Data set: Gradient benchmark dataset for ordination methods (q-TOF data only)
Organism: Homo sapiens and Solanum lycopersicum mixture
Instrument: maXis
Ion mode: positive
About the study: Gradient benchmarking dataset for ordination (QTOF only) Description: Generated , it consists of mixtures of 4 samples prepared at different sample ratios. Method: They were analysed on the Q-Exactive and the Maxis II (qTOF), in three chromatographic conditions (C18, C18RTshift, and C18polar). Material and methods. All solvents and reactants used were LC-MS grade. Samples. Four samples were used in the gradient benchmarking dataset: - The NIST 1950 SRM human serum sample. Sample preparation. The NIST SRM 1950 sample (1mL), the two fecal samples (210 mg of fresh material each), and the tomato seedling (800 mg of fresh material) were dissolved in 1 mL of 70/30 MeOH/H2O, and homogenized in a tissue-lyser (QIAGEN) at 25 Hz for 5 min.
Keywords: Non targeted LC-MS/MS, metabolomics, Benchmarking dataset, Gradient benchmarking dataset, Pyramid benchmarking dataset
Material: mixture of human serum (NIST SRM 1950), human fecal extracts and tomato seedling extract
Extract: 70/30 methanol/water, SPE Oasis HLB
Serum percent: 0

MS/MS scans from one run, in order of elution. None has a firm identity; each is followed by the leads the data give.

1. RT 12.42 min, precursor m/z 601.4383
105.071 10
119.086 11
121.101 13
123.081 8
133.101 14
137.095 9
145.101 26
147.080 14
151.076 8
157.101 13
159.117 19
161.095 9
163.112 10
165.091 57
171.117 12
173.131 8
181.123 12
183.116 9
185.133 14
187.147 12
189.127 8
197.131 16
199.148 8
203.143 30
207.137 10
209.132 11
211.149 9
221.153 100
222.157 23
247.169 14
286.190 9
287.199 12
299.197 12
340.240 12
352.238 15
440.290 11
Low-mass fragments fit 159.117 C12H15+, 157.101 C12H13+, 145.101 C11H13+, 133.101 C10H13+, 121.101 C9H13+.

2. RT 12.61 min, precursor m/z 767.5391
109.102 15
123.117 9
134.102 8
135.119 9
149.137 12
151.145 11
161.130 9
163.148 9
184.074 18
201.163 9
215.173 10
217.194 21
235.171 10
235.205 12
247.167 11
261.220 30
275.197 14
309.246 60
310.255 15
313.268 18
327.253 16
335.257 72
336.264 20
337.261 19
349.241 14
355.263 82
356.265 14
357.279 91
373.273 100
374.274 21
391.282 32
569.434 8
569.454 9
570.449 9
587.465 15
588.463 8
Best ion formula, uncertain: C42H76N2O8P+. This scan alone may not settle the call.

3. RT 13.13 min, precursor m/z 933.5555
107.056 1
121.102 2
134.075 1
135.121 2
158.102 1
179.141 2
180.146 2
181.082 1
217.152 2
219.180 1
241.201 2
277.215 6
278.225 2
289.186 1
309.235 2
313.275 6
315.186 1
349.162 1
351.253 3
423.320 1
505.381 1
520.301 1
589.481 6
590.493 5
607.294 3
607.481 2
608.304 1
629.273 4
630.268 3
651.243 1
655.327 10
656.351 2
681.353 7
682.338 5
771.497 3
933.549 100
Precursor loses C6H10O5 to 771.497. Low-mass fragments fit 121.102 C9H13+.

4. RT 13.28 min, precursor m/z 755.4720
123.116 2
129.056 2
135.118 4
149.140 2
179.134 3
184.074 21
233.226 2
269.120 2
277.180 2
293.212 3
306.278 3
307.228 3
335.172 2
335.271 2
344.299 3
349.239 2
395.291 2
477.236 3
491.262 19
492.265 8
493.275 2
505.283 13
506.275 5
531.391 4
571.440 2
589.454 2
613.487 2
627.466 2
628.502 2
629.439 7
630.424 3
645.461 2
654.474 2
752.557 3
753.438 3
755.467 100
Low-mass fragments fit 149.140 C5H17N4O+, 135.118 C10H15+, 123.116 C9H15+.

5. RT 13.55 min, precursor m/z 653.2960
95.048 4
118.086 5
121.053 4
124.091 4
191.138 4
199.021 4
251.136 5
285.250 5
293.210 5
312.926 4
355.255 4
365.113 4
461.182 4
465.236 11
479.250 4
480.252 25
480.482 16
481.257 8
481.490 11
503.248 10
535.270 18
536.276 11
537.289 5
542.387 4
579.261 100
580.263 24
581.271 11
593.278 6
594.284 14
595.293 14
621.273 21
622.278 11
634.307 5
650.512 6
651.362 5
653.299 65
Fragments: 621.273 C36H37N4O6+, 595.293 C35H39N4O5+, 579.261 C34H35N4O5+, 503.248 C25H35N4O7+, 480.252 C32H34NO3+, 465.236 C22H33N4O7+. C37H41N4O7+; most likely C37H40N4O7 as [M+H]+. No structure assigned.

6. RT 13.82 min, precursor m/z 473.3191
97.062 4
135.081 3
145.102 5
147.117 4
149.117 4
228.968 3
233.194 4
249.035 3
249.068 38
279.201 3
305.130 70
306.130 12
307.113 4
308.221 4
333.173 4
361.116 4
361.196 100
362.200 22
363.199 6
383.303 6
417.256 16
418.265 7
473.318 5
Precursor loses C4H8 to 417.256. Assigned ions: 417.256 C25H38O3P+, 305.130 C17H22O3P+, 249.068 C13H14O3P+, 147.117 C11H15+. C29H46O3P+; most likely C29H45O3P as [M+H]+. No structure assigned.

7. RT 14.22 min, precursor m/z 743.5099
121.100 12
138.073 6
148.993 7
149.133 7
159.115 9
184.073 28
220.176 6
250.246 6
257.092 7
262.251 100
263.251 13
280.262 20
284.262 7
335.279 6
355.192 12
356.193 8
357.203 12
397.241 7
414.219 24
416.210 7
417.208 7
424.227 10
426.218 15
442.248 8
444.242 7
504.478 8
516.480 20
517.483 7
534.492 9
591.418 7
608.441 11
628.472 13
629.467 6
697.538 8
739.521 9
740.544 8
Low-mass fragments fit 149.133 C11H17+, 121.100 C9H13+.

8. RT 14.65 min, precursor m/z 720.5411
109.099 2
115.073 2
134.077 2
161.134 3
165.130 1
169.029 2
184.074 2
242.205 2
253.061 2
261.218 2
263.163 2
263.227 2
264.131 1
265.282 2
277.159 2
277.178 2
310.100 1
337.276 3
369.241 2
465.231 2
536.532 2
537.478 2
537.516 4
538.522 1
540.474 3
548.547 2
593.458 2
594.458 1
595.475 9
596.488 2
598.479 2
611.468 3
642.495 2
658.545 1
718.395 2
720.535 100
Precursor loses C6H12O6 to 540.474. Likely the lipid HexCer 34:2;O2 (C40H75NO8, [M+Na]+). Another ion of the same compound would help confirm this.
